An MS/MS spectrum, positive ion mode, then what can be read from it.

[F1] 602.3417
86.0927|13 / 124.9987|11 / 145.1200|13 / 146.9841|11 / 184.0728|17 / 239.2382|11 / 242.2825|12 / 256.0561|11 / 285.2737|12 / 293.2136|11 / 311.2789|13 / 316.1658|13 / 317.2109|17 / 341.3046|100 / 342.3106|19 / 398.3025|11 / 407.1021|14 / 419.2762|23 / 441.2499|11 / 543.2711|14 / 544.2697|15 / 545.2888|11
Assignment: Tentatively the lipid PC 20:1;O (C28H54NO9P, [M+Na]+). Retention 7.2 min.
Peak formulas, by exact mass: 543.2711 C25H45NaO9P+ loss of C3H9N; 419.2762 C23H40NaO5+; 341.3046 C21H41O3+; 317.2109 C20H29O3+; 293.2136 C21H27N+•; 256.0561 C5H16NNaO7P+; 239.2382 C16H31O+; 146.9841 C4H4O4P+

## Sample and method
Source: Mus musculus
Instrument: maXis
Method: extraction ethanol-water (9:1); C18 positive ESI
Extract: ethanol-water (9:1)
Genotype: specific pathogen free
Sex: female
Health: healthy
Dataset: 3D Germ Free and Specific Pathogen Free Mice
